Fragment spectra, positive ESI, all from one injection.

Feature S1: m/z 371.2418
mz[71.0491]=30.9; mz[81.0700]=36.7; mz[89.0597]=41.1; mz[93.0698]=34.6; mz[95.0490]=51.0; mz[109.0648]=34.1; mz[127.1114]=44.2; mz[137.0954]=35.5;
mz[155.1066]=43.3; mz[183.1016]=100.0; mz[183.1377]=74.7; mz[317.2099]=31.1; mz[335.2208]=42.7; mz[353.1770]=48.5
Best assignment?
Ion C20H35O6+, likely [M+H]+ of C20H34O6; structure open. It comes off at 9.9 min.
Fragment ions: 71.0491: C4H7O+ | 81.0700: C6H9+ | 89.0597: C4H9O2+ | 93.0698: C7H9+ | 95.0490: C6H7O+ | 109.0648: C7H9O+ | 127.1114: C8H15O+ | 137.0954: C9H13O+ | 155.1066: C9H15O2+ | 183.1016: C10H15O3+ | 183.1377: C11H19O2+ | 317.2099: C20H29O3+ loss of 3 H2O | 335.2208: C20H31O4+ loss of 2 H2O

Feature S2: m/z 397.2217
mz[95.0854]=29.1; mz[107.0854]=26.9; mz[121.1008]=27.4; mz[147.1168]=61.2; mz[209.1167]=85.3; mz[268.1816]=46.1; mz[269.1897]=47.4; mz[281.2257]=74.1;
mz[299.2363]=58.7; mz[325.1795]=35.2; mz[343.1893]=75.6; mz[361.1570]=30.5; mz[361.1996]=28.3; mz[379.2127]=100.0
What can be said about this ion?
Best ion formula, uncertain: C21H33O7+. It comes off at 9.9 min.
Fragment ions: 95.0854: C7H11+ | 107.0854: C8H11+ | 121.1008: C9H13+ | 147.1168: C11H15+ | 209.1167: C12H17O3+ | 268.1816: C19H24O+• | 269.1897: C19H25O+ | 325.1795: C21H25O3+ loss of H8O4 | 343.1893: C21H27O4+ loss of 3 H2O | 361.1996: C21H29O5+ loss of 2 H2O

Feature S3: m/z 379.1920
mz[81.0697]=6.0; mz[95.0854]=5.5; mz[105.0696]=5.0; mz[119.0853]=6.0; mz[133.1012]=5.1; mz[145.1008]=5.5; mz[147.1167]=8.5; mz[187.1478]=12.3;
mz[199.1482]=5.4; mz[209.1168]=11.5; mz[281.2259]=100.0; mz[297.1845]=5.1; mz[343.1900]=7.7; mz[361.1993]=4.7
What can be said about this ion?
Best ion formula, uncertain: C21H31O4S+. It comes off at 9.9 min.
Fragment ions: 81.0697: C6H9+ | 95.0854: C7H11+ | 105.0696: C8H9+ | 119.0853: C9H11+ | 133.1012: C10H13+ | 145.1008: C11H13+ | 147.1167: C11H15+ | 187.1478: C14H19+ | 199.1482: C15H19+ | 209.1168: C12H17O3+ | 281.2259: C21H29+ loss of H2O4S | 297.1845: C20H25O2+ loss of CH6O2S | 343.1900: C21H27O4+ loss of H4S

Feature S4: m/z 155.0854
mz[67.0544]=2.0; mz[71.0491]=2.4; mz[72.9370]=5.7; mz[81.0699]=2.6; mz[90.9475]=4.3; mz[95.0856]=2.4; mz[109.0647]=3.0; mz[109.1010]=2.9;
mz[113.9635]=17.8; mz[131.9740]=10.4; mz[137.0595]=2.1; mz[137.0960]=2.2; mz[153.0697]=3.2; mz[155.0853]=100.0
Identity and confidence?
The ion is C12H11+. May be an in-source fragment. It comes off at 9.9 min.

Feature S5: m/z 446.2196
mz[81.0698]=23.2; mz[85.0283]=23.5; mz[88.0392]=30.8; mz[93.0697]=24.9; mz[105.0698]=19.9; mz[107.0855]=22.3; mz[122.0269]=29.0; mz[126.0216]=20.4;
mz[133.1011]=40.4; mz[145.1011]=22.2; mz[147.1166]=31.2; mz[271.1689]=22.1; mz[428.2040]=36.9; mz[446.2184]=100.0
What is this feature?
Best ion formula, uncertain: C21H36NO7S+. It comes off at 10.0 min.
Fragment ions: 81.0698: C6H9+ | 85.0283: C4H5O2+ | 88.0392: C3H6NO2+ | 93.0697: C7H9+ | 105.0698: C8H9+ | 107.0855: C8H11+ | 122.0269: C3H8NO2S+ | 126.0216: C2H8NO3S+ | 133.1011: C10H13+ | 145.1011: C11H13+ | 147.1166: C11H15+ | 271.1689: C18H23O2+ | 446.2184: C21H36NO7S+ (precursor)

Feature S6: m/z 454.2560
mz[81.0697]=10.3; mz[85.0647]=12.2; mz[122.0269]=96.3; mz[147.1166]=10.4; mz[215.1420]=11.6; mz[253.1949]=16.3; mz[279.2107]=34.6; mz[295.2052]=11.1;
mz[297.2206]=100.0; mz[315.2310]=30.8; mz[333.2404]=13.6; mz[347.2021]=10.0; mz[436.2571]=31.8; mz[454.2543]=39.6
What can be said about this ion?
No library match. No formula scored well. By mass alone: 147.1166 C11H15+, 85.0647 C5H9O+, 81.0697 C6H9+. It comes off at 10.0 min.

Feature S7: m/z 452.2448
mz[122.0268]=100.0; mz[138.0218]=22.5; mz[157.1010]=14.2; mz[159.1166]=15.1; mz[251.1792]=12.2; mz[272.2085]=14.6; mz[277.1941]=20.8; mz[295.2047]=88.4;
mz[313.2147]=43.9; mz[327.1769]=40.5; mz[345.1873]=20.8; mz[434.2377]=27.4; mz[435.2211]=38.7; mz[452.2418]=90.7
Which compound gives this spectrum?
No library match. Ranked ion formulas (unconfirmed): C24H38NO5S+ 0.77. Assuming C24H38NO5S+: peaks explained: 435.2211 C24H35O5S+, 345.1873 C21H29O2S+, 327.1769 C21H27OS+, 313.2147 C21H29O2+, 295.2047 C21H27O+, 277.1941 C21H25+, 251.1792 C19H23+, 159.1166 C12H15+, 157.1010 C12H13+. It comes off at 10.0 min.

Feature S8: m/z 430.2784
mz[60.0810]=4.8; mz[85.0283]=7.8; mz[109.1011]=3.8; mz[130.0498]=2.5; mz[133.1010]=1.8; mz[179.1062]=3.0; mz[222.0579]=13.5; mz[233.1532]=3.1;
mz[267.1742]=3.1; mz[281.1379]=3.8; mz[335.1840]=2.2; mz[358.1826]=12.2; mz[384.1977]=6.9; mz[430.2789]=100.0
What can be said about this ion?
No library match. No formula scored well. By mass alone: 133.1010 C10H13+, 130.0498 C5H8NO3+, 109.1011 C8H13+, 85.0283 C4H5O2+, 60.0810 C3H10N+. It comes off at 10.0 min.

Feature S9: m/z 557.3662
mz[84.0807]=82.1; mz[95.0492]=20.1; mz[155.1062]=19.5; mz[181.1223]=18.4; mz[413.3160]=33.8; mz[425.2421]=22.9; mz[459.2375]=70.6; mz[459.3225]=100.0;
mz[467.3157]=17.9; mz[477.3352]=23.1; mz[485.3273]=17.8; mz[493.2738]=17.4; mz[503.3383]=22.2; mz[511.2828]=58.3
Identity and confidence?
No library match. No formula scored well. By mass alone: 155.1062 C9H15O2+, 95.0492 C6H7O+, 84.0807 C5H10N+. It comes off at 10.0 min.

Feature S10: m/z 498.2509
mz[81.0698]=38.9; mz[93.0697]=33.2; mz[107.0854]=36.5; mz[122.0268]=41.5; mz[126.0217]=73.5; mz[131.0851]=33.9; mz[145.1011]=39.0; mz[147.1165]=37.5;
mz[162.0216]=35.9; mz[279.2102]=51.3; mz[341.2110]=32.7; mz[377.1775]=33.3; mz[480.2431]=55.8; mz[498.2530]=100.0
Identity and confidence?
Best ion formula, uncertain: C25H40NO7S+. It comes off at 10.0 min.
Fragment ions: 81.0698: C6H9+ | 93.0697: C7H9+ | 107.0854: C8H11+ | 122.0268: C3H8NO2S+ | 126.0217: C2H8NO3S+ | 131.0851: C10H11+ | 145.1011: C11H13+ | 147.1165: C11H15+ | 162.0216: C5H8NO3S+ | 279.2102: C21H27+ | 341.2110: C22H29O3+ | 377.1775: C21H29O4S+ | 498.2530: C25H40NO7S+ (precursor)

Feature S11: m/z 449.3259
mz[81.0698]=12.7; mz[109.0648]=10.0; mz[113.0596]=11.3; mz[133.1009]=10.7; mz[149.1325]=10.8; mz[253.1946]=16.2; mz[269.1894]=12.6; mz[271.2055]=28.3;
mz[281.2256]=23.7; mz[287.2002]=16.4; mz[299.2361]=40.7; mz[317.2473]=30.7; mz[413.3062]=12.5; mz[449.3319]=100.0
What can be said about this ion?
Best ion formula, uncertain: C27H45O5+. It comes off at 10.0 min.
Fragment ions: 81.0698: C6H9+ | 109.0648: C7H9O+ | 113.0596: C6H9O2+ | 133.1009: C10H13+ | 149.1325: C11H17+ | 271.2055: C19H27O+ | 287.2002: C19H27O2+ | 299.2361: C21H31O+ | 317.2473: C21H33O2+

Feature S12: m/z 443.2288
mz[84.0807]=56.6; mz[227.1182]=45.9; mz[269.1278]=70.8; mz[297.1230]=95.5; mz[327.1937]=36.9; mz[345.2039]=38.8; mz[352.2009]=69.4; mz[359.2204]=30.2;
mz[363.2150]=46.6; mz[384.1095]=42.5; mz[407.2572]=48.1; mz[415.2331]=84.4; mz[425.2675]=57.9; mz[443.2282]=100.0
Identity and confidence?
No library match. Ranked ion formulas (unconfirmed): C23H31N4O5+ 0.20. Neutral losses: CO to 415.2331. By mass alone: 84.0807 C5H10N+. It comes off at 10.1 min.

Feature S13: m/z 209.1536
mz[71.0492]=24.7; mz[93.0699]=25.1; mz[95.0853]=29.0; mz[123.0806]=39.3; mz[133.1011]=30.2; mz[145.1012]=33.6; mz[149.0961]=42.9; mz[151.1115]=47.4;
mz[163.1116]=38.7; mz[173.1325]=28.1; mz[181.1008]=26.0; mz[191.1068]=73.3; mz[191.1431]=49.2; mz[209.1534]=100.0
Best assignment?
The ion is C13H21O2+. It comes off at 10.1 min.
Possible structures for C13H20O2 [M+H]+ (probability): CC(=O)C=CC12OC1(C)CCCC2(C)C, p=0.17 | hydroxy-beta-ionone, CC(=O)C=CC1=C(C)CC(O)CC1(C)C, p=0.04 | none of these, p=0.79
Fragment ions: 71.0492: C4H7O+ | 93.0699: C7H9+ | 95.0853: C7H11+ | 123.0806: C8H11O+ loss of C5H10O | 133.1011: C10H13+ loss of C3H8O2 | 145.1012: C11H13+ loss of C2H8O2 | 149.0961: C10H13O+ loss of C3H8O | 151.1115: C10H15O+ loss of C3H6O | 163.1116: C11H15O+ loss of C2H6O | 173.1325: C13H17+ loss of 2 H2O | 191.1431: C13H19O+ loss of H2O | 209.1534: C13H21O2+ (precursor)

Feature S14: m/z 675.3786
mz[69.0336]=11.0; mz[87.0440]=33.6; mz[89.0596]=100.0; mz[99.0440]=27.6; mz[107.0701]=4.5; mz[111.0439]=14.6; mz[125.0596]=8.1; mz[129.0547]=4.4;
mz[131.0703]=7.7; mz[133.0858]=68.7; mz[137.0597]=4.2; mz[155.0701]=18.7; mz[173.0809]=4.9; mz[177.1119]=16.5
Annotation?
Best ion formula, uncertain: C30H59O16+. It comes off at 10.1 min.
Fragment ions: 69.0336: C4H5O+ | 87.0440: C4H7O2+ | 89.0596: C4H9O2+ | 99.0440: C5H7O2+ | 107.0701: C4H11O3+ | 111.0439: C6H7O2+ | 125.0596: C7H9O2+ | 129.0547: C6H9O3+ | 131.0703: C6H11O3+ | 133.0858: C6H13O3+ | 137.0597: C8H9O2+ | 155.0701: C8H11O3+ | 173.0809: C8H13O4+ | 177.1119: C8H17O4+

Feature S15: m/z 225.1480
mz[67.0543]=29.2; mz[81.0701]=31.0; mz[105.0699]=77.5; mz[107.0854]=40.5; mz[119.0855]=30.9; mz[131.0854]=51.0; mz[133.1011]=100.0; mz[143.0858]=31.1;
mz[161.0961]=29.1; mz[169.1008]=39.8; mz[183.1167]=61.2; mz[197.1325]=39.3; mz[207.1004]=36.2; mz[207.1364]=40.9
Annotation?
Ion C13H21O3+, likely [M+H]+ of C13H20O3; structure open. It comes off at 10.1 min.
Possible structures for C13H20O3 [M+H]+ (probability): Methyl jasmonate, CCC=CCC1C(=O)CCC1CC(=O)OC, p=0.15 | none of these, p=0.85
Fragment ions: 67.0543: C5H7+ | 81.0701: C6H9+ | 105.0699: C8H9+ | 107.0854: C8H11+ | 119.0855: C9H11+ | 131.0854: C10H11+ loss of C3H10O3 | 133.1011: C10H13+ loss of C3H8O3 | 143.0858: C11H11+ loss of C2H10O3 | 161.0961: C11H13O+ loss of C2H8O2

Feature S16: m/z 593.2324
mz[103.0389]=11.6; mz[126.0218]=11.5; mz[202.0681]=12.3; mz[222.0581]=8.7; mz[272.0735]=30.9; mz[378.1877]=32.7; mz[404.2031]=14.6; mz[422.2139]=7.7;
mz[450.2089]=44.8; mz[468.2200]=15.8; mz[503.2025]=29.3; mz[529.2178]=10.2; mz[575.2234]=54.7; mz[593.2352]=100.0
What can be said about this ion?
Best ion formula, uncertain: C29H41N2O7S2+. This ion alone may not settle the call. It comes off at 10.1 min.
Fragment ions: 103.0389: C4H7O3+ | 126.0218: C2H8NO3S+ | 202.0681: C12H12NS+ | 222.0581: C11H12NO2S+ | 272.0735: C15H14NO2S+ | 378.1877: C24H28NOS+ | 404.2031: C26H30NOS+ | 422.2139: C26H32NO2S+ | 450.2089: C27H32NO3S+ | 468.2200: C27H34NO4S+ | 503.2025: C26H35N2O4S2+ loss of C3H6O3 | 529.2178: C28H37N2O4S2+ loss of CH2O2 + H2O | 575.2234: C29H39N2O6S2+ loss of H2O | 593.2352: C29H41N2O7S2+ (precursor)

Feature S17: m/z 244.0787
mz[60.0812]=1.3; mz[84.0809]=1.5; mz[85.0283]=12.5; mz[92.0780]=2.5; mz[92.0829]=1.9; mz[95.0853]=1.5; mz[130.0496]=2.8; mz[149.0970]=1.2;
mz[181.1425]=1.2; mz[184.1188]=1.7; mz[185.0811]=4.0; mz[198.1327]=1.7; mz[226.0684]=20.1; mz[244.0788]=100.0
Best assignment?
[M+Na]+ of C8H15NO6; a weak lead is N-acetylglucosamine, CC(=O)NC1C(O)OC(CO)C(O)C1O or something close to it. It comes off at 10.1 min.
Possible structures for C8H15NO6 [M+Na]+ (probability): N-acetylglucosamine, CC(=O)NC1C(O)OC(CO)C(O)C1O, p=0.31 | N-Acetyl-D-Mannosamine, CC(=O)NC(C=O)C(O)C(O)C(O)CO, p=0.07 | 2-ethanimidoyl-6-(hydroxymethyl)oxane-2,3,4,5-tetrol, CC(=N)C1(O)OC(CO)C(O)C(O)C1O, p=0.04 | CN(C=O)C1C(O)OC(CO)C(O)C1O, p=0.04 | none of these, p=0.54
Fragment ions: 60.0812: C3H10N+ | 84.0809: C5H10N+ | 85.0283: C4H5O2+ | 95.0853: C7H11+ | 130.0496: C5H8NO3+ | 226.0684: C8H13NNaO5+ loss of H2O | 244.0788: C8H15NNaO6+ (precursor)

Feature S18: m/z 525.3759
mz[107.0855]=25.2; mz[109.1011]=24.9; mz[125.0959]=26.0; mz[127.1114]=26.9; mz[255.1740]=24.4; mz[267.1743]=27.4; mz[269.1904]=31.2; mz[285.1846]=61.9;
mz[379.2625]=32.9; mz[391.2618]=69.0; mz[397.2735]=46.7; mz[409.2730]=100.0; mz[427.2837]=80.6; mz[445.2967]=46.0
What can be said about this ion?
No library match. No formula scored well. By mass alone: 127.1114 C8H15O+, 125.0959 C8H13O+, 109.1011 C8H13+, 107.0855 C8H11+. It comes off at 10.1 min.

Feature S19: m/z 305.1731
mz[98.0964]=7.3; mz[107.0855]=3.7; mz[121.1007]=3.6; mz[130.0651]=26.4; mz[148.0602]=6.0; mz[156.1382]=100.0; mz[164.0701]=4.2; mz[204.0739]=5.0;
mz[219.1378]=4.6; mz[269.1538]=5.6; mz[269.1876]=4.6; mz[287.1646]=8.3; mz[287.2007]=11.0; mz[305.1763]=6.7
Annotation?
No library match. No formula scored well. By mass alone: 156.1382 C9H18NO+, 130.0651 C9H8N+, 98.0964 C6H12N+. It comes off at 10.1 min.

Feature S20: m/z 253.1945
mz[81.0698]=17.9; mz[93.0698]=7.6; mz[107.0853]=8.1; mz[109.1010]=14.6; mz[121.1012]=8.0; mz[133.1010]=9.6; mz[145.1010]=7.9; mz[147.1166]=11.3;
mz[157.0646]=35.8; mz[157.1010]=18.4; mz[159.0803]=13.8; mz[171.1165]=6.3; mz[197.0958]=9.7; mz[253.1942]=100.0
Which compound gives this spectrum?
The ion is C19H25+. It comes off at 10.1 min.
Possible structures for C19H28O2 [M+H-2H2O]+ (probability): CC12C=CCC1C1C(O)C=C3CC(O)CCC3(C)C1CC2 (in silico), p=0.07 | CC12CCC(O)CC1=CC=C1C2CCC2(C)C(O)CCC12, p=0.06 | CC12CCC=CC1=CC(O)C1C2CCC2(C)C(O)CCC12 (in silico), p=0.03 | none of these, p=0.84
Fragment ions: 81.0698: C6H9+ | 93.0698: C7H9+ | 107.0853: C8H11+ | 109.1010: C8H13+ | 121.1012: C9H13+ | 133.1010: C10H13+ | 145.1010: C11H13+ | 147.1166: C11H15+ | 157.1010: C12H13+ loss of C7H12 | 171.1165: C13H15+ loss of C6H10 | 253.1942: C19H25+ (precursor)

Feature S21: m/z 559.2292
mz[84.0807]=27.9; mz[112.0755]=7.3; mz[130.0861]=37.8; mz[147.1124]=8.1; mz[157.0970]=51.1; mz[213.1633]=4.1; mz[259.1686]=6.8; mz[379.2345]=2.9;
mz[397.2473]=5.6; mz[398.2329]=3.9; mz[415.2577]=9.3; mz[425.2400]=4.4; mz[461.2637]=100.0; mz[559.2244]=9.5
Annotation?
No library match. No formula scored well. By mass alone: 157.0970 C7H13N2O2+, 147.1124 C6H15N2O2+, 130.0861 C6H12NO2+, 112.0755 C6H10NO+, 84.0807 C5H10N+. It comes off at 10.2 min.

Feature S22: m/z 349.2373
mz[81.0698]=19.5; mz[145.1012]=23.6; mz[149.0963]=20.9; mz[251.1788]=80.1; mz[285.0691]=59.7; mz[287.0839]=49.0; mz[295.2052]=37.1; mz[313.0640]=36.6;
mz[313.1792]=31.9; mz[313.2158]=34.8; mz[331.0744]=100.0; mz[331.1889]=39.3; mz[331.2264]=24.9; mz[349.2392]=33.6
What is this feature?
Best ion formula, uncertain: C21H33O4+. Likely class: Steroids and steroid derivatives. It comes off at 10.2 min.
Possible structures (probability): Alfadolone, CC12CC(=O)C3C(CCC4CC(O)CCC43C)C1CCC2C(=O)CO as [M+H]+, p=0.26 | CC(=O)C1(O)CCC2C3CCC4CC(O)CCC4(C)C3C(=O)CC21C as [M+H]+, p=0.10 | CC12CCC(O)CC1CCC1C2C(O)CC2(C)C1CCC2(O)C(=O)CO as [M+H-H2O]+, p=0.07 | none of these, p=0.57
Fragment ions: 81.0698: C6H9+ | 145.1012: C11H13+ | 149.0963: C10H13O+ | 251.1788: C19H23+ loss of C2H10O4 | 295.2052: C21H27O+ loss of 3 H2O | 313.2158: C21H29O2+ loss of 2 H2O | 331.2264: C21H31O3+ loss of H2O | 349.2392: C21H33O4+ (precursor)

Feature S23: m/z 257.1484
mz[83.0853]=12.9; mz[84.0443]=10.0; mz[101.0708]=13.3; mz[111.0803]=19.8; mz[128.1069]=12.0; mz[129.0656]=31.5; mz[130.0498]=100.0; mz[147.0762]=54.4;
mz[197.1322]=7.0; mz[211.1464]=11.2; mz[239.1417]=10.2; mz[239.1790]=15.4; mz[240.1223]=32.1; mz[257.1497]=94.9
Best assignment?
Ion C12H21N2O4+, likely [M+H]+ of C12H20N2O4; structure open. Likely class: Carboxylic acids and derivatives. It comes off at 10.2 min.
Possible structures for C12H20N2O4 [M+H]+ (probability): N(2)-[(2E)-3-methylhex-2-enoyl]-glutamine, CCCC(C)=CC(=O)NC(CCC(N)=O)C(=O)O, p=0.17 | 5-amino-2-(hept-2-enoylamino)-5-oxopentanoic acid, CCCCC=CC(=O)NC(CCC(N)=O)C(=O)O (in silico), p=0.06 | none of these, p=0.77
Fragment ions: 83.0853: C6H11+ | 84.0443: C4H6NO+ | 101.0708: C4H9N2O+ | 111.0803: C7H11O+ | 128.1069: C7H14NO+ | 129.0656: C5H9N2O2+ | 130.0498: C5H8NO3+ | 147.0762: C5H11N2O3+ | 240.1223: C12H18NO4+ loss of NH3 | 257.1497: C12H21N2O4+ (precursor)

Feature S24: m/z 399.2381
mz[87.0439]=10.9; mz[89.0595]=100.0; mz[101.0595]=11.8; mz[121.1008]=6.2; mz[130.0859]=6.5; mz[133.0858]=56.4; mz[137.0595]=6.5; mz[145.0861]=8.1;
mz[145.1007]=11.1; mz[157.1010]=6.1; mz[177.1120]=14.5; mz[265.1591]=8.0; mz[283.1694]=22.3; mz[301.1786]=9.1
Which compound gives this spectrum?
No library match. Ranked ion formulas (unconfirmed): C21H35O7+ 0.28. By mass alone: 157.1010 C12H13+, 145.1007 C11H13+, 145.0861 C7H13O3+, 133.0858 C6H13O3+, 130.0859 C6H12NO2+, 121.1008 C9H13+, 101.0595 C5H9O2+, 89.0595 C4H9O2+, 87.0439 C4H7O2+. It comes off at 10.2 min.

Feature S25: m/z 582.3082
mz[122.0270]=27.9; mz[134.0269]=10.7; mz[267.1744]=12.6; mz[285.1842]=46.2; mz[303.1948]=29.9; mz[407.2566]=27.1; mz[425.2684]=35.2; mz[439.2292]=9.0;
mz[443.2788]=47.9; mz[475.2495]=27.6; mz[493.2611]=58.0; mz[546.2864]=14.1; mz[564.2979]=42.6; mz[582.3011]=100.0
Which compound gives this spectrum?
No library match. No formula scored well. Neutral losses: H2O to 564.2979, 2 H2O to 546.2864. It comes off at 10.2 min.

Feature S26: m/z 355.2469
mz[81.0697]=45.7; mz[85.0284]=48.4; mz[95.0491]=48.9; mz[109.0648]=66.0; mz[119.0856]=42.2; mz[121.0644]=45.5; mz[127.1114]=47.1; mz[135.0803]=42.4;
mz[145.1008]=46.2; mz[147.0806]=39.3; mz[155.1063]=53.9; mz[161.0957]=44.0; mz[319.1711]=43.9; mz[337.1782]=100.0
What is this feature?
Best ion formula, uncertain: C20H35O5+. It comes off at 10.2 min.
Fragment ions: 81.0697: C6H9+ | 85.0284: C4H5O2+ | 95.0491: C6H7O+ | 109.0648: C7H9O+ | 119.0856: C9H11+ | 121.0644: C8H9O+ | 127.1114: C8H15O+ | 135.0803: C9H11O+ | 145.1008: C11H13+ | 147.0806: C10H11O+ | 155.1063: C9H15O2+ | 161.0957: C11H13O+

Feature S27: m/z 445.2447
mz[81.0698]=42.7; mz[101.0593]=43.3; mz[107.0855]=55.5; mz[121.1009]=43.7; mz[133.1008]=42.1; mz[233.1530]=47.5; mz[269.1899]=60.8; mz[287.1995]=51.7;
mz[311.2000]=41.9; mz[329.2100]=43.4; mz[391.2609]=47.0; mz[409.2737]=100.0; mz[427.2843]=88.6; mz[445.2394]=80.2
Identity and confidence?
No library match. No formula scored well. By mass alone: 133.1008 C10H13+, 121.1009 C9H13+, 107.0855 C8H11+, 101.0593 C5H9O2+, 81.0698 C6H9+. It comes off at 10.2 min.

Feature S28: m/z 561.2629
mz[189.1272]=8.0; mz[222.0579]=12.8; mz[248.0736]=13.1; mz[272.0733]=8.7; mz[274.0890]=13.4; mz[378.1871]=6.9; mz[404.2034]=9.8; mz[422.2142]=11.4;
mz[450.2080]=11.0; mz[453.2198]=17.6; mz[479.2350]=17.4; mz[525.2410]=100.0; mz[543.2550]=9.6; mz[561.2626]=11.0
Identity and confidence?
Best ion formula, uncertain: C29H41N2O7S+. It comes off at 10.2 min.
Fragment ions: 189.1272: C13H17O+ | 222.0579: C11H12NO2S+ | 248.0736: C13H14NO2S+ | 272.0733: C15H14NO2S+ | 274.0890: C15H16NO2S+ | 378.1871: C24H28NOS+ | 404.2034: C26H30NOS+ | 422.2142: C26H32NO2S+ | 450.2080: C27H32NO3S+ | 453.2198: C26H33N2O3S+ | 479.2350: C28H35N2O3S+ loss of CH6O4 | 525.2410: C29H37N2O5S+ loss of 2 H2O | 561.2626: C29H41N2O7S+ (precursor)

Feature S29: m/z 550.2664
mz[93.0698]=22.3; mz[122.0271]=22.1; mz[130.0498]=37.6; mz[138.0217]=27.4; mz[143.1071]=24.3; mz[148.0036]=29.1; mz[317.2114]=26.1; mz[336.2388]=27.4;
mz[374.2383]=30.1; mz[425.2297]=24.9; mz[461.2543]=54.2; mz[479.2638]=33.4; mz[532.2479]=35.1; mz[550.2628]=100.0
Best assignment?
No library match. No formula scored well. By mass alone: 130.0498 C5H8NO3+, 93.0698 C7H9+. It comes off at 10.3 min.

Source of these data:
Organism or sample type: Homo sapiens
Material: meconium
Method: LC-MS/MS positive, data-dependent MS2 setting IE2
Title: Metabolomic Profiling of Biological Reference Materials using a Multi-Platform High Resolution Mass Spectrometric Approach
